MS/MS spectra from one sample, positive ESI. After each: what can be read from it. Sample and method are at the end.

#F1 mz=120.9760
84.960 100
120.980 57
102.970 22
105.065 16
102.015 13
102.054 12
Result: Likely inorganic or metal-containing ion. This scan alone may not settle the call. Confidence 0.56. Eluted at 0.8 min.

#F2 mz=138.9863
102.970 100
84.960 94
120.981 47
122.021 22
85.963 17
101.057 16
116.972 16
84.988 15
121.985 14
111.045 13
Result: Likely inorganic or metal-containing ion. This scan alone may not settle the call. Confidence 0.74. Eluted at 0.9 min.

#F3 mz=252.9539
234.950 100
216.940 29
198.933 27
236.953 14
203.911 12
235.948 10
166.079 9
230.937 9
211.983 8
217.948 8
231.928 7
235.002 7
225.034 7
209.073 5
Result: Likely inorganic or metal-containing ion. Confidence 0.80. Eluted at 0.9 min.

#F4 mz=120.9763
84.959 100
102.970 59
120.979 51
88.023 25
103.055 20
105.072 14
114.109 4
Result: Likely inorganic or metal-containing ion. Confidence 0.80. Eluted at 0.9 min.

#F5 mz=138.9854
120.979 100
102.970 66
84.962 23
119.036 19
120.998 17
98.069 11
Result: Likely inorganic or metal-containing ion. This scan alone may not settle the call. Confidence 0.76. Eluted at 0.9 min.

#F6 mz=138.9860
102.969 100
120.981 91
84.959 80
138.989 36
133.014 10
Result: Likely inorganic or metal-containing ion. This scan alone may not settle the call. Confidence 0.65. Eluted at 0.9 min.

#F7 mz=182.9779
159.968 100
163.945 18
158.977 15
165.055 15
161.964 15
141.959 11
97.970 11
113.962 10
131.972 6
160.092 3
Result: Likely inorganic or metal-containing ion. This scan alone may not settle the call. Confidence 0.74. Eluted at 1.0 min.

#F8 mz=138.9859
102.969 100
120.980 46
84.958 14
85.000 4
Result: Likely inorganic or metal-containing ion. This scan alone may not settle the call. Confidence 0.74. Eluted at 1.0 min.

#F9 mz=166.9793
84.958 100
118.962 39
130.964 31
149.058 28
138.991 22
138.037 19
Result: Likely inorganic or metal-containing ion. This scan alone may not settle the call. Confidence 0.66. Eluted at 1.0 min.

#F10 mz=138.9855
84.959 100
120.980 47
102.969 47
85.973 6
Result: Likely inorganic or metal-containing ion. This scan alone may not settle the call. Confidence 0.78. Eluted at 1.0 min.

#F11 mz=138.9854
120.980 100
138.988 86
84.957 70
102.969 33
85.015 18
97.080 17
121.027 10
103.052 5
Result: Likely inorganic or metal-containing ion. This scan alone may not settle the call. Confidence 0.77. Eluted at 1.1 min.

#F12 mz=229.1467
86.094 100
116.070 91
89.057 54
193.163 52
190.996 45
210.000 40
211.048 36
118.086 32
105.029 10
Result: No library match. No formula scored well. Eluted at 1.1 min.

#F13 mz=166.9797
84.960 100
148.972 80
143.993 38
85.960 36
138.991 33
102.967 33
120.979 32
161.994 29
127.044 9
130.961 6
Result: Likely inorganic or metal-containing ion. Confidence 0.80. Eluted at 1.1 min.

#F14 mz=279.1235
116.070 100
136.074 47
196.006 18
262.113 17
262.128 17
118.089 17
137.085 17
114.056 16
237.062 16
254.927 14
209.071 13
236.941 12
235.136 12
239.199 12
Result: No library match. No formula scored well. Small ions: 116.070 C5H10NO2+, 114.056 C5H8NO2+. Eluted at 1.1 min.

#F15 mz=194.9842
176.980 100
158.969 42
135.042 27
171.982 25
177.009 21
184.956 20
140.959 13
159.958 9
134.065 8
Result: Likely inorganic or metal-containing ion. This scan alone may not settle the call. Confidence 0.77. Eluted at 1.1 min.

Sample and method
Organism: Homo sapiens
MS platform: maXis
Study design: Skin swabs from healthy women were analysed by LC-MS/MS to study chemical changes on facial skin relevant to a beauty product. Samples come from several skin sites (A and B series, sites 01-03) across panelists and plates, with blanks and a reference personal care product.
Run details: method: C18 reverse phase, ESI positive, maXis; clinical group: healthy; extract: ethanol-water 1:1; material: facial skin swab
Title: Shiseido skin samples
Accession: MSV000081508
